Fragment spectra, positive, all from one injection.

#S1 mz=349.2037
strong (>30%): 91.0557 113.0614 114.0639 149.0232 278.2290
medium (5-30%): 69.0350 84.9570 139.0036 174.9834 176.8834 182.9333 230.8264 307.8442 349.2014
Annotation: Ion formula probably C16H30NO7+. What was isolated is the M+1 isotope of that ion. It comes off at 1371 s.

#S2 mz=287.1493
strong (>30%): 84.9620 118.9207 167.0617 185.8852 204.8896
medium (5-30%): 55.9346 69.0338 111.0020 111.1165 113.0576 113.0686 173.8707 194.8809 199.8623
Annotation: Ion formula probably C14H23O6+. Another ion of the same compound would help confirm this. Much of the strong signal is not assigned to this ion. It comes off at 1361 s.

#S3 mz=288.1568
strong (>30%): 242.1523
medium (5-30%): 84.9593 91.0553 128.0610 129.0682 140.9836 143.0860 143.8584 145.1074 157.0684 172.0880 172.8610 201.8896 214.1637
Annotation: C15H23NNaO3+; most likely C15H23NO3 as [M+Na]+. No structure assigned. Confidence 0.80. It comes off at 1366 s.
Peak formulas, by exact mass: 91.0553 C7H7+ loss of C8H16NNaO3; 143.0860 C11H11+ loss of C4H12NNaO3; 242.1523 C14H21NNaO+ loss of CH2O2

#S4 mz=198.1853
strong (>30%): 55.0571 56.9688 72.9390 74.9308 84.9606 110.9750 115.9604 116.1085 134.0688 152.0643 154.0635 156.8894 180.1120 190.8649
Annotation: No confident match or formula. It comes off at 1389 s.

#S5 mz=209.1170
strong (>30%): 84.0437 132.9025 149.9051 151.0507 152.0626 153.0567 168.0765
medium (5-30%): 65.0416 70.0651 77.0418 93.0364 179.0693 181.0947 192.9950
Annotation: Fragments with one fitting formula: 168.0765 C7H10N3O2+, 70.0651 C4H8N+. It comes off at 1429 s.

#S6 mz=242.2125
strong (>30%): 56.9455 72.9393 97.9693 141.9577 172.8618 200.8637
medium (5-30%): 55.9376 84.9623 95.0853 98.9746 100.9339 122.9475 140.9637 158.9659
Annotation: Ion formula probably C14H28NO2+. A better scan would help confirm this. Much of the strong signal is not assigned to this ion. It comes off at 1447 s.

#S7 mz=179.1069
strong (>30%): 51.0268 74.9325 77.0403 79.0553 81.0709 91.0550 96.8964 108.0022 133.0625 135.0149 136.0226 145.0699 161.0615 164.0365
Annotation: Fragments with one fitting formula: 91.0550 C7H7+. It comes off at 1450 s.

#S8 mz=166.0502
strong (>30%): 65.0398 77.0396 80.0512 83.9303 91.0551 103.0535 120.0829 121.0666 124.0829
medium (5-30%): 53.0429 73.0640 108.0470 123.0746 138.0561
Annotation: Ion formula probably C8H8NO3+. This spectrum alone may not be enough to confirm it. Much of the strong signal is not assigned to this ion. It comes off at 1438 s.

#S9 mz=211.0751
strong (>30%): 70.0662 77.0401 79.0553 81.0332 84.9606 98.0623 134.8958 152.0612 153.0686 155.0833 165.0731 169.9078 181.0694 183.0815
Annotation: Precursor loses CO to 183.0815. It comes off at 1415 s.

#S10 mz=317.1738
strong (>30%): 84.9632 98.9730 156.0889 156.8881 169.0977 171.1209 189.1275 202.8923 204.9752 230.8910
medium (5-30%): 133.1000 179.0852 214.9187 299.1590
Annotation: No annotation. It comes off at 1390 s.

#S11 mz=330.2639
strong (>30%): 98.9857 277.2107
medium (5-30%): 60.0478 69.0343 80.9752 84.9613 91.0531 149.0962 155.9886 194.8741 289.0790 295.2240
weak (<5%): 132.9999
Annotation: Ion formula probably C18H36NO4+. Another ion of the same compound would help confirm this. Much of the strong signal is not assigned to this ion. It comes off at 1400 s.

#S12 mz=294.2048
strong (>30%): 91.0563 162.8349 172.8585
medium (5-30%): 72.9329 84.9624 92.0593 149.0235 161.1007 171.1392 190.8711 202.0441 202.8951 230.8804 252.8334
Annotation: Ion formula probably C15H29NNaO3+. Another ion of the same compound would help confirm this. Much of the strong signal is not assigned to this ion. It comes off at 1422 s.

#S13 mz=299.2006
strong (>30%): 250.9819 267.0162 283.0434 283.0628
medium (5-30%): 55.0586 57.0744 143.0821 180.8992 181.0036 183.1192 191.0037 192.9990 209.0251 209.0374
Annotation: Ion formula probably C20H27O2+. Another ion of the same compound would help confirm this. Much of the strong signal is not assigned to this ion. It comes off at 1397 s.

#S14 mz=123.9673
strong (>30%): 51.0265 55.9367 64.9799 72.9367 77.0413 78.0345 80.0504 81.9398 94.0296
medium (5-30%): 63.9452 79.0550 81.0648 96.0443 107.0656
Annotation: Precursor loses C2H4O2 to 63.9452. It comes off at 1384 s.

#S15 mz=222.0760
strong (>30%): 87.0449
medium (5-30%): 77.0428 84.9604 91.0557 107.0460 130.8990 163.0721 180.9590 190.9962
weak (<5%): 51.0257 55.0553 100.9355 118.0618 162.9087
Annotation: Ion formula probably C11H12NO4+. Confidence 0.66. It comes off at 1441 s.
Peak formulas, by exact mass: 87.0449 C4H7O2+ loss of C7H5NO2

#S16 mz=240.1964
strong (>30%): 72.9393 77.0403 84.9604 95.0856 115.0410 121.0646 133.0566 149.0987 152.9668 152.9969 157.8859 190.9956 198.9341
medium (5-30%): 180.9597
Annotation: Fragments with one fitting formula: 95.0856 C7H11+. It comes off at 1359 s.

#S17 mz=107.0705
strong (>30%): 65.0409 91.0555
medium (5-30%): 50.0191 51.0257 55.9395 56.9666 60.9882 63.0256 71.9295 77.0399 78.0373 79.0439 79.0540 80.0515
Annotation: Ion formula probably C4H11O3+. This spectrum alone may not be enough to confirm it. Much of the strong signal is not assigned to this ion. It comes off at 1400 s.

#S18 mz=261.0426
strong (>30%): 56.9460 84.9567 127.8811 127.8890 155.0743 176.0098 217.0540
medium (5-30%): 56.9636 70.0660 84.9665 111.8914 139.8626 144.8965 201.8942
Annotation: Likely inorganic or metal-containing ion. Confidence 0.65. It comes off at 1379 s.

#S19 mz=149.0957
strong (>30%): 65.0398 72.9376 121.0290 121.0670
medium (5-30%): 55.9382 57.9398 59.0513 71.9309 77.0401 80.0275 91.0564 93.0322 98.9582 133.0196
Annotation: Ion formula probably C10H13O+. May be an in-source fragment. Much of the strong signal is not assigned to this ion. It comes off at 1360 s.

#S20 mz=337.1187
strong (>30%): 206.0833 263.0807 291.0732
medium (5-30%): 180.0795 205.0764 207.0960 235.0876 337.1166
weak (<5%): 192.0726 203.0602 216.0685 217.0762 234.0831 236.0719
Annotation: Likely metal adduct ion. Confidence 0.51. It comes off at 1402 s.

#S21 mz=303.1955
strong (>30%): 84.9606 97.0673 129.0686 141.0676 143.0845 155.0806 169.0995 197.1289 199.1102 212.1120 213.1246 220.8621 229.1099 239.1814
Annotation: Ion formula probably C19H27O3+. Much of the strong signal is not assigned to this ion. It comes off at 1383 s.

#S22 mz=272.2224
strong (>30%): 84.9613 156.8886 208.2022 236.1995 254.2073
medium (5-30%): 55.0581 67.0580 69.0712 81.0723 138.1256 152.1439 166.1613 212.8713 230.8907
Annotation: Ion formula probably C15H30NO3+. Much of the strong signal is not assigned to this ion. It comes off at 1420 s.

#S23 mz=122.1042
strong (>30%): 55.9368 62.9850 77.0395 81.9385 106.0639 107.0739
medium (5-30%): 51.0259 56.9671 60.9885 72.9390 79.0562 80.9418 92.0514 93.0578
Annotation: No confident match or formula. It comes off at 1451 s.

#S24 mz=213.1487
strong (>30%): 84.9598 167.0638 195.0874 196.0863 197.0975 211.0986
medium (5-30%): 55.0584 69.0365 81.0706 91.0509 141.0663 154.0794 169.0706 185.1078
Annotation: Ion formula probably C12H21O3+. Another ion of the same compound would help confirm this. Much of the strong signal is not assigned to this ion. It comes off at 1376 s.

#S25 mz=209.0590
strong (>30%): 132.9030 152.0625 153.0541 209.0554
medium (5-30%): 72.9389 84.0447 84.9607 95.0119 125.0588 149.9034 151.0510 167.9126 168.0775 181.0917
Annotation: Fragments with one fitting formula: 84.0447 C4H6NO+. It comes off at 1431 s.

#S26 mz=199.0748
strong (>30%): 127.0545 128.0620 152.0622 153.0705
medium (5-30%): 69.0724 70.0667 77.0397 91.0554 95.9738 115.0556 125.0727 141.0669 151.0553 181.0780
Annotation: Precursor loses CH2O2 to 153.0705. Fragments with one fitting formula: 151.0553 C12H7+, 127.0545 C10H7+. It comes off at 1385 s.

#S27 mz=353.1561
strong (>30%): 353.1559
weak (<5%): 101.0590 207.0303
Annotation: Ion formula probably C16H26NaO7+. Another ion of the same compound would help confirm this. Confidence 0.72. It comes off at 1365 s.
Peak formulas, by exact mass: 101.0590 C5H9O2+; 353.1559 C16H26NaO7+ precursor

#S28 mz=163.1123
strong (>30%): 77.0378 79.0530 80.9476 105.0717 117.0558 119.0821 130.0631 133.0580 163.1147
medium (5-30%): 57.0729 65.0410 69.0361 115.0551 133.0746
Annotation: Unknown. It comes off at 1445 s.

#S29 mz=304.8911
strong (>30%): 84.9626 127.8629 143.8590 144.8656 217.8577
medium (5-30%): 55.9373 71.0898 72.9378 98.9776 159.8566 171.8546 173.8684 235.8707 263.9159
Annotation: Likely inorganic or metal-containing ion. Confidence 0.65. It comes off at 1428 s.

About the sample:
Source given for the study: vinegar
Instrument: Agilent 5977B,  TripleTOF5600
Material: commercial vinegar
Dataset: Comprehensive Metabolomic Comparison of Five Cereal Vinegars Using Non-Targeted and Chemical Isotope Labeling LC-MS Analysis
